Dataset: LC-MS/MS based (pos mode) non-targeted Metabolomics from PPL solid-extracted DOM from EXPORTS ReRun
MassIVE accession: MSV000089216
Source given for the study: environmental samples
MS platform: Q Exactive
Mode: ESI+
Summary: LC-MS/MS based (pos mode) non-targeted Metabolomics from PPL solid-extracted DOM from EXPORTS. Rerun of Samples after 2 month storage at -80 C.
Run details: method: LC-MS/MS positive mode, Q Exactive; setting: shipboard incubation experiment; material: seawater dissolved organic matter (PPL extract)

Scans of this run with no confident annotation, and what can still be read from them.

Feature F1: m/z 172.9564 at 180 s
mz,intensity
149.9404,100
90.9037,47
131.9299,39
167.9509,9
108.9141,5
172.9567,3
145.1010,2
Reads as inorganic or metal-containing ion.

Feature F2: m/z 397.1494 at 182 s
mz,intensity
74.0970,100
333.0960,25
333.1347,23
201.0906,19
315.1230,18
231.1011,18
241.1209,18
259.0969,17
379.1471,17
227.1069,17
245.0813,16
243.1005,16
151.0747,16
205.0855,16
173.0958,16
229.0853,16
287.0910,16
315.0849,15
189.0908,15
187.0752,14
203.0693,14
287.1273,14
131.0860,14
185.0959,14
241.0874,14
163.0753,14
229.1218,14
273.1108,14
Ion C19H25O9+, likely [M+H]+ of C19H24O9; structure open.

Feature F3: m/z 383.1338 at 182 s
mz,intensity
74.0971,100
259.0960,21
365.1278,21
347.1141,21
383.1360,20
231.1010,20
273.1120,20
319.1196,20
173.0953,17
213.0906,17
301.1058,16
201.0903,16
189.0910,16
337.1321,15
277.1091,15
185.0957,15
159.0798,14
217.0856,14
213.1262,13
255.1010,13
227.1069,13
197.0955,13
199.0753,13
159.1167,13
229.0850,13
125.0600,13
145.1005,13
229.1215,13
Ion C18H23O9+, likely [M+H]+ of C18H22O9; structure open.

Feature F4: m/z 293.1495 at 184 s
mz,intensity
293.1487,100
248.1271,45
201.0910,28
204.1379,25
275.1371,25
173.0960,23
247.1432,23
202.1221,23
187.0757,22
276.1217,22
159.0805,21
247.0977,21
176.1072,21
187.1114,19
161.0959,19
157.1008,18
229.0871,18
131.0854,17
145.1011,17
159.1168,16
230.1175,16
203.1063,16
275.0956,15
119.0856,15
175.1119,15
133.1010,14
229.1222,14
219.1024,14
Ion formula C15H21N2O4+; adduct and structure open.
Peaks:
- 293.1487 precursor
- 247.0977 C14H15O4+ (CH6N2 lost)
- 230.1175 C14H16NO2+ (CH5NO2 lost)
- 229.0871 C14H13O3+ (CH8N2O lost)
- 219.1024 C13H15O3+ (C2H6N2O lost)
- 204.1379 C13H18NO+ (C2H3NO3 lost)
- 203.1063 C13H15O2+ (C2H6N2O2 lost)
- 201.0910 C13H13O2+ (C2H8N2O2 lost)
- 187.1114 C13H15O+ (C2H6N2O3 lost)
- 187.0757 C12H11O2+ (C3H10N2O2 lost)
- 176.1072 C11H14NO+ (C4H7NO3 lost)
- 175.1119 C12H15O+ (C3H6N2O3 lost)
- 173.0960 C12H13O+ (C3H8N2O3 lost)
- 161.0959 C11H13O+ (C4H8N2O3 lost)
- 159.1168 C12H15+ (C3H6N2O4 lost)
- 159.0805 C11H11O+ (C4H10N2O3 lost)
- 157.1008 C12H13+ (C3H8N2O4 lost)
- 145.1011 C11H13+ (C4H8N2O4 lost)
- 133.1010 C10H13+ (C5H8N2O4 lost)
- 131.0854 C10H11+ (C5H10N2O4 lost)
- 119.0856 C9H11+ (C6H10N2O4 lost)
Candidates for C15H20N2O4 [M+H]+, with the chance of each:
- Bripiodionen, CC(C)C1OC(=C2C(=O)C(CC(N)=O)N=C2O)C=CC1C: 16%
- Epiderstatin, CC1CC(C)C(O)=NC1=CC(=O)CC1CC(=O)N=C(O)C1: 13%
- CC1CC(C)C(O)=C(C(=N)CC2CC(=O)NC(=O)C2)C1=O: 4%
- something else: 67%

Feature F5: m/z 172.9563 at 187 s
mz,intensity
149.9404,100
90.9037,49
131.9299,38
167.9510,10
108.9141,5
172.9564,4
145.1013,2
Reads as inorganic or metal-containing ion.

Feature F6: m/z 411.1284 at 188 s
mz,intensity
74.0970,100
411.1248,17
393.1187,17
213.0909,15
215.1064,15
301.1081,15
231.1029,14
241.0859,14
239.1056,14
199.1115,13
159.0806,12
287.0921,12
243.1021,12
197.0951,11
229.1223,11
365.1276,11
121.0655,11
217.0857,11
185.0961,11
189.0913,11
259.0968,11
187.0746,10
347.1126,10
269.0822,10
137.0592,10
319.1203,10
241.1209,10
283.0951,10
Ion C19H23O10+, likely [M+H]+ of C19H22O10; structure open.
Peaks:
- 411.1248 precursor
- 393.1187 C19H21O9+ (H2O lost)
- 347.1126 C18H19O7+ (CH2O2 + H2O lost)
- 301.1081 C17H17O5+ (C2H6O5 lost)
- 287.0921 C16H15O5+ (C3H8O5 lost)
- 269.0822 C16H13O4+ (C3H10O6 lost)
- 259.0968 C15H15O4+ (C4H8O6 lost)
- 243.1021 C15H15O3+ (C4H8O7 lost)
- 241.0859 C15H13O3+ (C4H10O7 lost)
- 231.1029 C14H15O3+ (C5H8O7 lost)
- 229.1223 C15H17O2+ (C4H6O8 lost)
- 217.0857 C13H13O3+ (C6H10O7 lost)
- 215.1064 C14H15O2+ (C5H8O8 lost)
- 213.0909 C14H13O2+ (C5H10O8 lost)
- 199.1115 C14H15O+
- 189.0913 C12H13O2+
- 185.0961 C13H13O+
- 159.0806 C11H11O+
- 137.0592 C8H9O2+
- 121.0655 C8H9O+

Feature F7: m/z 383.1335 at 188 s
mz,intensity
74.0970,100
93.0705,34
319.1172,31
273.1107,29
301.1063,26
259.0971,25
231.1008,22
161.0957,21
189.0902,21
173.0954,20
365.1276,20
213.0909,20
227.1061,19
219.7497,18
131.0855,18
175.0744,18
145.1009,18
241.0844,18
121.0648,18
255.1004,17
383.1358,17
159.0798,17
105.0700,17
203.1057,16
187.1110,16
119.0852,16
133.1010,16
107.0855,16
Ion formula C18H23O9+; adduct and structure open. This scan alone may not settle the call.

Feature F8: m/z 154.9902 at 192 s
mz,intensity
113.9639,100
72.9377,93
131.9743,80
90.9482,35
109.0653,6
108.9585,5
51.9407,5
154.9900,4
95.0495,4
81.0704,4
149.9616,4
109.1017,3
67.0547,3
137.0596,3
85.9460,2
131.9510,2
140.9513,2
Reads as inorganic or metal-containing ion.

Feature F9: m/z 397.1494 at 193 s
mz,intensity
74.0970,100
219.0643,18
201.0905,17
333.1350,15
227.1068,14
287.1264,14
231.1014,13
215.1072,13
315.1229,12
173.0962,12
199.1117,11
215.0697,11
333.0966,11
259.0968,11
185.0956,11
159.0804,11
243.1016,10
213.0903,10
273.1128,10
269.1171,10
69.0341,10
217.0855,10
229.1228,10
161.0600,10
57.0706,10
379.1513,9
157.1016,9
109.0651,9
Ion C19H25O9+, likely [M+H]+ of C19H24O9; structure open.

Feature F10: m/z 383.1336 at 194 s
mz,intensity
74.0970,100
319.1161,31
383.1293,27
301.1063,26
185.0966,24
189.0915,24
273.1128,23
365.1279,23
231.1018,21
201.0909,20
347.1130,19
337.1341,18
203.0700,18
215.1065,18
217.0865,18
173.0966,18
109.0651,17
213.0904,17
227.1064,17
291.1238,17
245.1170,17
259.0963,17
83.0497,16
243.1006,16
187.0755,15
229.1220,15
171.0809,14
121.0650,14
Ion C18H23O9+, likely [M+H]+ of C18H22O9; structure open.
Peaks:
- 347.1130 C18H19O7+ (2 H2O lost)
- 291.1238 C16H19O5+ (C2H4O4 lost)
- 273.1128 C16H17O4+ (C2H6O5 lost)
- 259.0963 C15H15O4+ (C3H8O5 lost)
- 245.1170 C15H17O3+ (C3H6O6 lost)
- 231.1018 C14H15O3+ (C4H8O6 lost)
- 229.1220 C15H17O2+ (C3H6O7 lost)
- 227.1064 C15H15O2+ (C3H8O7 lost)
- 217.0865 C13H13O3+ (C5H10O6 lost)
- 215.1065 C14H15O2+ (C4H8O7 lost)
- 203.0700 C12H11O3+ (C6H12O6 lost)
- 201.0909 C13H13O2+ (C5H10O7 lost)
- 189.0915 C12H13O2+ (C6H10O7 lost)
- 187.0755 C12H11O2+ (C6H12O7 lost)
- 185.0966 C13H13O+ (C5H10O8 lost)
- 173.0966 C12H13O+
- 171.0809 C12H11O+
- 121.0650 C8H9O+
- 109.0651 C7H9O+
- 83.0497 C5H7O+

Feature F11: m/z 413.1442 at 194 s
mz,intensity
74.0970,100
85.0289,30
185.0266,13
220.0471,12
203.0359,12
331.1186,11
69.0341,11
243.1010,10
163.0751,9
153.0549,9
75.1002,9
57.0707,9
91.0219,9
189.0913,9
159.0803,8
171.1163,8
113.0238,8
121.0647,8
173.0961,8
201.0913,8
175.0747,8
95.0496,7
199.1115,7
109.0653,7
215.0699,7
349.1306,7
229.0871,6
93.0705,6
Ion C19H25O10+, likely [M+H]+ of C19H24O10; structure open. Some main peaks are unassigned, so the spectrum may be mixed.

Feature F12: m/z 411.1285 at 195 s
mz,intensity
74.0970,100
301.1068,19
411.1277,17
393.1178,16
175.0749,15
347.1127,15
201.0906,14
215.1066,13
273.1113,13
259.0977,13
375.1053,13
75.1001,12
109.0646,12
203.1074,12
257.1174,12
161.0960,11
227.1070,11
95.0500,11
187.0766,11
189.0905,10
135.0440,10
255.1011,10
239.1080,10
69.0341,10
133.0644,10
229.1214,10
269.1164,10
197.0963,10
Ion formula probably C19H23O10+.

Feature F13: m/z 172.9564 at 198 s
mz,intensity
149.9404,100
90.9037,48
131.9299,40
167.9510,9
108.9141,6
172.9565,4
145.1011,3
Reads as inorganic or metal-containing ion.

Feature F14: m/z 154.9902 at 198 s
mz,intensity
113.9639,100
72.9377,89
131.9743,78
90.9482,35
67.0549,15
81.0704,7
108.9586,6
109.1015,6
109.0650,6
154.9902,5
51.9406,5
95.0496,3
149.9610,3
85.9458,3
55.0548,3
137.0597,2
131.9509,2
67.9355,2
Reads as inorganic or metal-containing ion.

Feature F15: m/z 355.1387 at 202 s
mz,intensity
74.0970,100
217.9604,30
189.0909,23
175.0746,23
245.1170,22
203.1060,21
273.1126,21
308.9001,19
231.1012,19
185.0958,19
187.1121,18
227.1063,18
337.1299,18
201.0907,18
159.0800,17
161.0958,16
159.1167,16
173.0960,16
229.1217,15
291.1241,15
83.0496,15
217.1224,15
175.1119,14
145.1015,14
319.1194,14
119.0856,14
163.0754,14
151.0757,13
Ion C17H23O8+, likely [M+H]+ of C17H22O8; structure open.
Peaks:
- 337.1299 C17H21O7+ (H2O lost)
- 319.1194 C17H19O6+ (2 H2O lost)
- 291.1241 C16H19O5+ (CH2O2 + H2O lost)
- 273.1126 C16H17O4+ (CH6O4 lost)
- 245.1170 C15H17O3+ (C2H6O5 lost)
- 227.1063 C15H15O2+ (C2H8O6 lost)
- 217.1224 C14H17O2+ (C3H6O6 lost)
- 201.0907 C13H13O2+ (C4H10O6 lost)
- 189.0909 C12H13O2+ (C5H10O6 lost)
- 187.1121 C13H15O+ (C4H8O7 lost)
- 185.0958 C13H13O+ (C4H10O7 lost)
- 175.1119 C12H15O+ (C5H8O7 lost)
- 173.0960 C12H13O+ (C5H10O7 lost)
- 163.0754 C10H11O2+ (C7H12O6 lost)
- 161.0958 C11H13O+ (C6H10O7 lost)
- 159.1167 C12H15+ (C5H8O8 lost)
- 159.0800 C11H11O+ (C6H12O7 lost)
- 151.0757 C9H11O2+
- 145.1015 C11H13+
- 119.0856 C9H11+
- 83.0496 C5H7O+

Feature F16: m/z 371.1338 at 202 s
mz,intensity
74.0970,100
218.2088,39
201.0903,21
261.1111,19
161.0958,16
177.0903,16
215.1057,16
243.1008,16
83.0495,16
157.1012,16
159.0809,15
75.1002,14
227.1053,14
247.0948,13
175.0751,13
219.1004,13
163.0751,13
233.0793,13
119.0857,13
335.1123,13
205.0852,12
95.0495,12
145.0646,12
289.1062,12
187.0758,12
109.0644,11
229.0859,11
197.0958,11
Ion formula C17H23O9+; adduct and structure open. This scan alone may not settle the call.

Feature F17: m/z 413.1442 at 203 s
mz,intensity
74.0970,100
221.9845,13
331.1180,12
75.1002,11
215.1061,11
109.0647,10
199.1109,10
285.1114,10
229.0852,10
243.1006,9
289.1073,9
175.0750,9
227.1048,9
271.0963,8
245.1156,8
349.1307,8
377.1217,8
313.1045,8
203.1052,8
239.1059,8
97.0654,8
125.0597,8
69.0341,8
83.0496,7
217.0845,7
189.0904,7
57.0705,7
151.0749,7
Ion formula C19H25O10+; adduct and structure open. This scan alone may not settle the call. Some main peaks are unassigned, so the spectrum may be mixed.

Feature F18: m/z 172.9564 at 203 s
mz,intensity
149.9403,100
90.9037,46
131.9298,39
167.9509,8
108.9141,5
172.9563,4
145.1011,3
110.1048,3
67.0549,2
Reads as inorganic or metal-containing ion.

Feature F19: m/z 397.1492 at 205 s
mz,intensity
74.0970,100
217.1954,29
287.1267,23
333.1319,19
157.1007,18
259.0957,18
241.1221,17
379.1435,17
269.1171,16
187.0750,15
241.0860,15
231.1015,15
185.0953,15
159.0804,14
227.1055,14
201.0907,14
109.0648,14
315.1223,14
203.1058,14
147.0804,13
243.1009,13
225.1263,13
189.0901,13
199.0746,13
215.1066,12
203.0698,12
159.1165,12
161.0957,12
Ion formula C19H25O9+; adduct and structure open. This scan alone may not settle the call.
